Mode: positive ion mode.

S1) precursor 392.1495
77.0384 , 46 C6H5+; 105.0642 , 47; 121.0668 , 217; 128.0442 , 50; 149.0601 , 999 C9H9O2+; 150.0625 , 127; 159.0459 , 66; 161.0546 , 53;
163.0496 , 57; 167.0702 , 108 C9H11O3+; 168.0788 , 46 C12H10N+; 177.0560 , 449 C10H9O3+; 178.0652 , 77 C13H8N+; 179.0677 , 131; 179.1235 , 56; 195.0651 , 510 C10H11O4+;
196.0630 , 58; 197.0804 , 55 C10H13O4+; 213.0772 , 84 C10H13O5+
Tentatively Geniposidic acid, O=C(O)C1=COC(OC2OC(CO)C(O)C(O)C2O)C2C(CO)=CCC12 or a related isomer (C16H22O10, [M+NH4]+). Likely class: Prenol lipids. This scan alone may not settle the call. RT 1.0 min.
Possible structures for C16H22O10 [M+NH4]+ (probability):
- Geniposidic acid, O=C(O)C1=COC(OC2OC(CO)C(O)C(O)C2O)C2C(CO)=CCC12 0.29
- something else 0.71

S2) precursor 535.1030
69.0372 , 40; 81.0306 , 23; 85.0296 , 73 C4H5O2+; 97.0265 , 61 C5H5O2+; 99.0462 , 21; 105.0164 , 36; 109.0290 , 42 C6H5O2+; 127.0399 , 158 C6H7O3+;
145.0504 , 102 C6H9O4+; 159.0286 , 67 C6H7O5+; 177.0592 , 32; 181.0887 , 20; 231.0462 , 37; 287.0553 , 999 C15H11O6+; 287.1523 , 20; 288.0575 , 253;
289.0630 , 27
Tentatively UNII-Y21Y84KXUM, O=C(O)CC(=O)OCC1OC(Oc2c(-c3ccc(O)cc3)oc3cc(O)cc(O)c3c2=O)C(O)C(O)C1O or a related isomer (C24H22O14, [M+H]+). This scan alone may not settle the call. RT 6.9 min.
Possible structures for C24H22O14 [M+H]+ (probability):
- UNII-Y21Y84KXUM, O=C(O)CC(=O)OCC1OC(Oc2c(-c3ccc(O)cc3)oc3cc(O)cc(O)c3c2=O)C(O)C(O)C1O 0.55
- something else 0.45

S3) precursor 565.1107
69.0327 , 43 C4H5O+; 81.0349 , 36; 85.0305 , 100; 87.0044 , 32; 97.0292 , 42 C5H5O2+; 99.0447 , 49 C5H7O2+; 105.0175 , 59 C3H5O4+; 109.0294 , 65 C6H5O2+;
127.0381 , 170 C6H7O3+; 145.0462 , 70; 159.0312 , 88; 227.1362 , 21; 231.0497 , 42 C9H11O7+; 317.0647 , 999 C16H13O7+; 318.0632 , 166; 318.1406 , 23;
319.0742 , 24
Best ion formula, uncertain: C25H25O15+. This scan alone may not settle the call. RT 7.1 min.

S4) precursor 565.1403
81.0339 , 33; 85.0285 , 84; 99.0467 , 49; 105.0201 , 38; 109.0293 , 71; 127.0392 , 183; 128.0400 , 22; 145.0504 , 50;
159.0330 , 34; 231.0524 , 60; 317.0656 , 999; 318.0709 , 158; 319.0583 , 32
Best ion formula, uncertain: C22H29O17+. Much of the strong signal is not assigned to this ion. RT 7.2 min.

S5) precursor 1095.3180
163.0448 , 22; 291.0854 , 161 C15H15O6+; 292.0936 , 28; 309.0978 , 999 C15H17O7+; 310.1022 , 180; 618.1780 , 30
Best ion formula, uncertain: C49H59O28+. RT 7.9 min.

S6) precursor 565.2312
85.0278 , 47 C4H5O2+; 164.1582 , 39; 177.0553 , 999 C10H9O3+; 178.0564 , 140; 178.0909 , 71; 195.0593 , 43; 309.0791 , 46; 321.0872 , 125;
339.1080 , 318 C16H19O8+; 340.1059 , 76
Best ion formula, uncertain: C28H37O12+. RT 7.9 min.
Possible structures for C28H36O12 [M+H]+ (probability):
- COc1cc(C=CC(=O)OCC2OC(OCCC=CCC3C(=O)CCC3CC(=O)O)C(O)C(O)C2O)ccc1O 0.12
- something else 0.88

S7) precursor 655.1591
145.0269 , 50 C9H5O2+; 177.0560 , 999 C10H9O3+; 177.1154 , 31; 178.0575 , 195; 317.0676 , 154; 318.0624 , 43; 321.0916 , 54 C23H13O2+; 322.1006 , 42;
339.1112 , 105
Tentatively isorhamnetin 3-O-(6"-O-feruloyl)-glucoside, COc1cc(C=CC(=O)OCC2OC(Oc3c(-c4ccc(O)c(OC)c4)oc4cc(O)cc(O)c4c3=O)C(O)C(O)C2O)ccc1O or a related isomer (C32H30O15, [M+H]+). This scan alone may not settle the call. RT 8.6 min.
Possible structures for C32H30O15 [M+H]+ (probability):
- isorhamnetin 3-O-(6"-O-feruloyl)-glucoside, COc1cc(C=CC(=O)OCC2OC(Oc3c(-c4ccc(O)c(OC)c4)oc4cc(O)cc(O)c4c3=O)C(O)C(O)C2O)ccc1O 0.19
- COc1cc(O)c2c(=O)c(OC3OC(COC(=O)C=Cc4ccc(O)c(OC)c4)C(O)C(O)C3O)c(-c3ccc(O)c(O)c3)oc2c1 (in silico) 0.03
- something else 0.78

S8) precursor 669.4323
123.1141 , 48; 157.0683 , 52; 163.0757 , 54 C10H11O2+; 175.0749 , 217 C11H11O2+; 177.0909 , 53 C11H13O2+; 187.0738 , 65 C12H11O2+; 189.0904 , 90 C12H13O2+; 193.0855 , 48 C11H13O3+;
201.0881 , 66; 205.0851 , 59 C12H13O3+; 207.1009 , 72 C12H15O3+; 229.1156 , 75; 243.1334 , 75; 273.1844 , 579 C18H25O2+; 274.1850 , 78; 275.1925 , 51;
289.2046 , 52; 299.1997 , 715 C20H27O2+; 300.1980 , 173; 317.2109 , 999 C20H29O3+; 318.2093 , 185; 335.2320 , 51
Best ion formula, uncertain: C40H61O8+. This scan alone may not settle the call. RT 13.5 min.

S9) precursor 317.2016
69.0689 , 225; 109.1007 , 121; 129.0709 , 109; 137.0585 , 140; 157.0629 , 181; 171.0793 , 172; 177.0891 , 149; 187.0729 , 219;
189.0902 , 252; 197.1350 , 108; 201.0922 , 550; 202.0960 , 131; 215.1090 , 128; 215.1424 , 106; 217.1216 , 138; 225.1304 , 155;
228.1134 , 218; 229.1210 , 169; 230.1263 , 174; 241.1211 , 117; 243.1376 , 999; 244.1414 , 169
Reads as calcium adduct ion (CaC15H33O4+). RT 16.7 min.

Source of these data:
Organism: Eremophila willsii
Mass spectrometer: micrOTOF-Q II
Sample metadata: phylogenetic clade: h12; setting: eremean; material: leaf extract
Title: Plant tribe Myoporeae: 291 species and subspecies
